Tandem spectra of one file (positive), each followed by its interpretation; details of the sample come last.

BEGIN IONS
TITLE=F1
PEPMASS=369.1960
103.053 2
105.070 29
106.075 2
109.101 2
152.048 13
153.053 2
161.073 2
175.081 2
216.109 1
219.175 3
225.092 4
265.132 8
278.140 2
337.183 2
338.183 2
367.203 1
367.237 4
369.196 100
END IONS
Small ions: 109.101 C8H13+, 105.070 C8H9+. Eluted at 3.1 min.

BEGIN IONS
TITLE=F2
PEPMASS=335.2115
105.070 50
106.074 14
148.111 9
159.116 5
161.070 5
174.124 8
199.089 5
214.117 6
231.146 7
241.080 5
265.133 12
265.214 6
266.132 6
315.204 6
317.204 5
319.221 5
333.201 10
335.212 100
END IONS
Likely formula C22H26N2O ([M+H]+, ion C22H27N2O+). Eluted at 3.1 min.
Peak assignments: 335.212 C22H27N2O+ precursor; 265.133 C17H17N2O+ (loss of C5H10); 161.070 C9H9N2O+ (loss of C13H18); 159.116 C12H15+ (loss of C10H12N2O); 148.111 C10H14N+ (loss of C12H13NO); 105.070 C8H9+

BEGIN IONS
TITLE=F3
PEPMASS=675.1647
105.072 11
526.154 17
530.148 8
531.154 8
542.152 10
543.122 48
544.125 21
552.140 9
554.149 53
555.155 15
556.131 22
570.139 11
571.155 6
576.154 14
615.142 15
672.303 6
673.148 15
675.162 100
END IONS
Losses from the precursor: C2H4O2 to 615.142, C5H8O4 to 543.122. Eluted at 3.1 min.

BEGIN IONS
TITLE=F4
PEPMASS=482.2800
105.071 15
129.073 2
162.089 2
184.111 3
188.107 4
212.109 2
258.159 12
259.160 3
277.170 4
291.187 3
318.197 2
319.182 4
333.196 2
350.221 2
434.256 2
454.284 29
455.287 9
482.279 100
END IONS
Tentative composition C31H36N3O2+. Eluted at 3.1 min.
Structure candidates for C31H35N3O2 [M+H]+, most likely first: O=C1C(Cc2ccccc2)NC(=O)C2(CCN(CCc3ccccc3)CC2)N1CCc1ccccc1 (0.18); none of these (0.82)
Peak assignments: 482.279 C31H36N3O2+ precursor; 454.284 C30H36N3O+ (loss of CO); 434.256 C30H32N3+ (loss of CH4O2); 350.221 C22H28N3O+ (loss of C9H8O); 333.196 C22H25N2O+ (loss of C9H11NO); 319.182 C21H23N2O+ (loss of C10H13NO); 318.197 C21H24N3+ (loss of C10H12O2); 291.187 C20H23N2+ (loss of C11H13NO2); 277.170 C19H21N2+; 258.159 C15H20N3O+; 188.107 C12H14NO+; 184.111 C13H14N+; 105.071 C8H9+

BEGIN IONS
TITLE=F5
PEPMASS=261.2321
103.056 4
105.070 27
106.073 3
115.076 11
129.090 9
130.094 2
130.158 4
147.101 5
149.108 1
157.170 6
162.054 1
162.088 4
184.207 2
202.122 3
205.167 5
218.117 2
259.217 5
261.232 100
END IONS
Tentative composition C17H29N2+. A better scan would help confirm this. Eluted at 3.2 min.

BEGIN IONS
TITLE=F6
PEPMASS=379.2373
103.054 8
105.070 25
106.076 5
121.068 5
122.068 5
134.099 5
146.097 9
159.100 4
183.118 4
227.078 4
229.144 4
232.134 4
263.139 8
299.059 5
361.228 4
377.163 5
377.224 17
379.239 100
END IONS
Tentative composition C24H31N2O2+. Eluted at 3.2 min.

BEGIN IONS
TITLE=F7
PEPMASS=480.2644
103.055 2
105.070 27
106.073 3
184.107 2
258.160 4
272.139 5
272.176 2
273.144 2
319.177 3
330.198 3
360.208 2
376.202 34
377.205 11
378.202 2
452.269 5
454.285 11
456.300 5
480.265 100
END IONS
Tentative composition C31H34N3O2+. Eluted at 3.2 min.
Peak assignments: 480.265 C31H34N3O2+ precursor; 452.269 C30H34N3O+ (loss of CO); 376.202 C23H26N3O2+ (loss of C8H8); 360.208 C23H26N3O+ (loss of C8H8O); 272.176 C16H22N3O+; 272.139 C15H18N3O2+; 258.160 C15H20N3O+; 184.107 C8H14N3O2+; 105.070 C8H9+; 103.055 C8H7+

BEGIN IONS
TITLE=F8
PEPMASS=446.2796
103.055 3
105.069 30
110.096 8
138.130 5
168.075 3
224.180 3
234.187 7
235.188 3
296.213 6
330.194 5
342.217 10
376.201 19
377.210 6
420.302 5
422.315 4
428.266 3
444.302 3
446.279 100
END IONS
Tentative composition C28H36N3O2+. Eluted at 3.2 min.
Peak assignments: 446.279 C28H36N3O2+ precursor; 377.210 C23H27N3O2+•; 376.201 C23H26N3O2+ (loss of C5H10); 342.217 C20H28N3O2+ (loss of C8H8); 330.194 C22H24N3+ (loss of C6H12O2); 296.213 C19H26N3+ (loss of C9H10O2); 110.096 C7H12N+; 105.069 C8H9+; 103.055 C8H7+

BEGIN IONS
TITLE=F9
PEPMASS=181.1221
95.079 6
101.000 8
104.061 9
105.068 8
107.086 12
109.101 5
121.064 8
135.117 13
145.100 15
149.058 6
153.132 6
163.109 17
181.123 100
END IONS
Likely formula C11H16O2 ([M+H]+, ion C11H17O2+). Eluted at 3.3 min.

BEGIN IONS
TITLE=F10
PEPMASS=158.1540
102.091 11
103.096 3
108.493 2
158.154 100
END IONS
Likely formula C9H19NO ([M+H]+, ion C9H20NO+). Eluted at 3.3 min.
Structure candidates for C9H19NO [M+H]+, most likely first: N-(2-methylpropyl)pentanamide, CCCCC(=O)NCC(C)C (0.06); N,N-dibutylformamide, CCCCN(C=O)CCCC (0.03); 3-methyl-N-(2-methylpropyl)butanamide, CC(C)CNC(=O)CC(C)C (0.03); none of these (0.88)
Peak assignments: 158.154 C9H20NO+ precursor; 102.091 C5H12NO+ (loss of C4H8)

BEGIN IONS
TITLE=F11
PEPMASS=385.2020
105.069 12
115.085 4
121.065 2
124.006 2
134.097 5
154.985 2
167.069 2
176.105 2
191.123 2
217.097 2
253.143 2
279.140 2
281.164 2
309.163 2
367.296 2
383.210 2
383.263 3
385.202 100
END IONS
Small ions: 134.097 C9H12N+, 115.085 C5H11N2O+, 105.069 C8H9+. Eluted at 3.3 min.

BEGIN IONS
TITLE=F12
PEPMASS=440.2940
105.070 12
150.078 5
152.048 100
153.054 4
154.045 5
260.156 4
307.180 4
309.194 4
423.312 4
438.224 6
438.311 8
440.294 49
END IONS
Tentative composition C23H42N3O3S+. Eluted at 3.3 min.
Structure candidates for C23H41N3O3S [M+H]+, most likely first: agelasidine D, CC(=CCCC(=CCS(=O)(=O)CCNC(=N)N)CO)CCC1(C)C(C)=CCCC1C (0.35); none of these (0.65)
Peak assignments: 440.294 C23H42N3O3S+ precursor; 105.070 C8H9+

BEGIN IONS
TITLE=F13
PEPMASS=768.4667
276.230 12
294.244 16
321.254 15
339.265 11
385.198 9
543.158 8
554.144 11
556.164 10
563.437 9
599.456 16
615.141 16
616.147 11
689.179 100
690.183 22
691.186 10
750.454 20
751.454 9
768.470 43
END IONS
Losses from the precursor: H2O to 750.454. Eluted at 3.3 min.

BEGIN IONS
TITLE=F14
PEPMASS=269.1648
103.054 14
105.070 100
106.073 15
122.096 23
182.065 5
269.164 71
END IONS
Tentatively 1,3-Diphenethylurea, O=C(NCCc1ccccc1)NCCc1ccccc1 (C17H20N2O, [M+H]+). Eluted at 3.4 min.
Structure candidates for C17H20N2O [M+H]+, most likely first: 1,3-Diphenethylurea, O=C(NCCc1ccccc1)NCCc1ccccc1 (0.59); none of these (0.41)
Peak assignments: 269.164 C17H21N2O+ precursor; 122.096 C8H12N+ (loss of C9H9NO); 105.070 C8H9+ (loss of C9H12N2O); 103.054 C8H7+ (loss of C9H14N2O)

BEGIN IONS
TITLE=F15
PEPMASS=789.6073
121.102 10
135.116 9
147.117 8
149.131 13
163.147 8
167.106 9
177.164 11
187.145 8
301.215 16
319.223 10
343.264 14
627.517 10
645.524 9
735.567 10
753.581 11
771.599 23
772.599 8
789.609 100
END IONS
Tentative composition C44H85O11+. Eluted at 3.4 min.
Structure candidates for C44H84O11 [M+H]+, most likely first: Amantelide A, CC1=CC(=O)OC(C(C)(C)C)CC(O)CCCC(O)CCCC(O)CCCC(O)CCCC(O)CCCC(O)CCCC(O)CCCC(O)CC(O)CCC1 (0.30); Bastimolide A, CC1=CC(=O)OC(C(C)(C)C)CCCC(O)CCCC(O)CCCC(O)CCCC(O)CC(O)CC(O)CCCC(O)CCCC(O)CC(O)CCCCC1 (0.11); none of these (0.59)
Peak assignments: 789.609 C44H85O11+ precursor; 771.599 C44H83O10+ (loss of H2O); 627.517 C37H71O7+ (loss of C7H14O4); 343.264 C23H35O2+; 301.215 C20H29O2+; 177.164 C13H21+; 167.106 C10H15O2+; 147.117 C11H15+; 135.116 C10H15+; 121.102 C9H13+

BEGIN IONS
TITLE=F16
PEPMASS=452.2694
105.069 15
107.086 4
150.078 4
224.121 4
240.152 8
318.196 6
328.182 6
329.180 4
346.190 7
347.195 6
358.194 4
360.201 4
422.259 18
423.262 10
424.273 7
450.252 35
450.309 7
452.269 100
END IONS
Losses from the precursor: CO to 424.273, CH2O to 422.259. Small ions: 107.086 C8H11+, 105.069 C8H9+. Eluted at 3.5 min.

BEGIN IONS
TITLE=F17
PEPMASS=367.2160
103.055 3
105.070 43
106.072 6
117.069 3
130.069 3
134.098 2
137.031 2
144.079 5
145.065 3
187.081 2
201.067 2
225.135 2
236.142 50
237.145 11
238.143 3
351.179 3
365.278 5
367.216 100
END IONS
Small ions: 117.069 C9H9+, 105.070 C8H9+, 103.055 C8H7+. Eluted at 3.5 min.

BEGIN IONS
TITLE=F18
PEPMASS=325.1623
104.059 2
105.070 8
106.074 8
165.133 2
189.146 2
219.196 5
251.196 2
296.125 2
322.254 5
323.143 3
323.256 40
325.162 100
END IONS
Tentative composition C15H26NaO6+. This ion alone may not settle the call. Eluted at 3.7 min.

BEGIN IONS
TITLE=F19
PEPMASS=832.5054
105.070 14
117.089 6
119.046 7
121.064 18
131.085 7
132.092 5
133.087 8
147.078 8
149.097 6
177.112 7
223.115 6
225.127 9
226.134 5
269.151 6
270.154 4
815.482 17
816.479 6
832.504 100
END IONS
Tentative composition C42H74NO15+. Eluted at 3.8 min.
Peak assignments: 832.504 C42H74NO15+ precursor; 816.479 C41H70NO15+ (loss of CH4); 815.482 C42H71O15+ (loss of NH3); 270.154 C10H24NO7+; 226.134 C16H18O+•; 225.127 C16H17O+; 149.097 C10H13O+; 133.087 C6H13O3+; 132.092 C10H12+•; 131.085 C10H11+; 121.064 C8H9O+; 105.070 C8H9+

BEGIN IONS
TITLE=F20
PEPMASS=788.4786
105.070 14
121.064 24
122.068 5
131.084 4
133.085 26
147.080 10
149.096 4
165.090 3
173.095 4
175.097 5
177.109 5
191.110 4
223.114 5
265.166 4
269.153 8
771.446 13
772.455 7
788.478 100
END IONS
Likely formula C40H66O14 ([M+NH4]+, ion C40H70NO14+). Eluted at 3.8 min.
Peak assignments: 788.478 C40H70NO14+ precursor; 269.153 C18H21O2+; 265.166 C15H23NO3+•; 175.097 C8H15O4+; 173.095 C12H13O+; 149.096 C10H13O+; 147.080 C10H11O+; 133.085 C6H13O3+; 121.064 C8H9O+; 105.070 C8H9+

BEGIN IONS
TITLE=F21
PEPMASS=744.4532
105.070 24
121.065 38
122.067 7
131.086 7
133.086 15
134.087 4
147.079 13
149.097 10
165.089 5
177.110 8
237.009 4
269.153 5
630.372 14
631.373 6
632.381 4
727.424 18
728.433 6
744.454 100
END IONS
Likely formula C38H62O13 ([M+NH4]+, ion C38H66NO13+). Eluted at 3.8 min.
Structure candidates for C38H62O13 [M+NH4]+, most likely first: OCCOCCOCCOCCOCCOCCOCCOCCOCCOCCOCCOCCOc1ccc(CCc2ccccc2)cc1 (in silico) (0.09); CC(c1ccccc1)c1ccc(OCCOCCOCCOCCOCCOCCOCCOCCOCCOCCOCCOCCO)cc1 (in silico) (0.04); OCCOCCOCCOCCOCCOCCOCCOCCOCCOCCOCCOCCOc1ccccc1CCc1ccccc1 (in silico) (0.03); none of these (0.84)
Peak assignments: 744.454 C38H66NO13+ precursor; 728.433 C38H64O13+•; 727.424 C38H63O13+ (loss of NH3); 632.381 C35H54NO9+ (loss of C3H12O4); 630.372 C36H54O9+•; 269.153 C18H21O2+; 237.009 C3H9O12+; 149.097 C10H13O+; 133.086 C6H13O3+; 131.086 C10H11+; 121.065 C8H9O+; 105.070 C8H9+

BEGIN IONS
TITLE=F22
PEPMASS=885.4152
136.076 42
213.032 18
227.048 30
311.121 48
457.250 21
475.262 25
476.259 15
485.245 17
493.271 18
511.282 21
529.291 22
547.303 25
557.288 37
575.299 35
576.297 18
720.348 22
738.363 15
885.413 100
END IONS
Small ions: 136.076 C8H10NO+. Eluted at 4.0 min.

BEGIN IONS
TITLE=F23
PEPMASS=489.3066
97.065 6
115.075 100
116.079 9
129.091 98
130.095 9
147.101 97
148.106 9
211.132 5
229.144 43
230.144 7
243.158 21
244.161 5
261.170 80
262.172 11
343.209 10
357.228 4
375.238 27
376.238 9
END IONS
Likely formula C25H44O9 ([M+H]+, ion C25H45O9+). Eluted at 4.5 min.
Peak assignments: 375.238 C19H35O7+ (loss of C6H10O2); 357.228 C19H33O6+ (loss of C6H12O3); 261.170 C13H25O5+; 243.158 C13H23O4+; 229.144 C12H21O4+; 211.132 C12H19O3+; 147.101 C7H15O3+; 129.091 C7H13O2+; 115.075 C6H11O2+; 97.065 C6H9O+

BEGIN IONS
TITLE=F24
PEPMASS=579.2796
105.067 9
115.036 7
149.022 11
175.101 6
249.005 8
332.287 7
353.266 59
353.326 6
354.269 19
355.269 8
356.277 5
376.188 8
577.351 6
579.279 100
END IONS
Likely the lipid SQMG 16:0 (C25H48O11S, [M+Na]+). Eluted at 4.9 min.
Peak assignments: 579.279 C25H48NaO11S+ precursor; 353.266 C19H38NaO4+; 115.036 C3H8NaO3+

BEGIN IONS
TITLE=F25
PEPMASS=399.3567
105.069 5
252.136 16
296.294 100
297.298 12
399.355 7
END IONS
Likely pendecamaine, CCCCCCCCCCCCCCCC(=O)NCCC[N+](C)(C)CC(=O)[O-] or a close isomer (C23H46N2O3, [M+H]+). Eluted at 5.1 min.
Structure candidates for C23H46N2O3 [M+H]+, most likely first: pendecamaine, CCCCCCCCCCCCCCCC(=O)NCCC[N+](C)(C)CC(=O)[O-] (0.79); none of these (0.21)
Peak assignments: 399.355 C23H47N2O3+ precursor; 296.294 C19H38NO+ (loss of C4H9NO2); 105.069 C8H9+

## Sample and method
Species: Cyanobacteria
Acquired on: maXis
Project: Cyanobacteria Plate 32 33 34
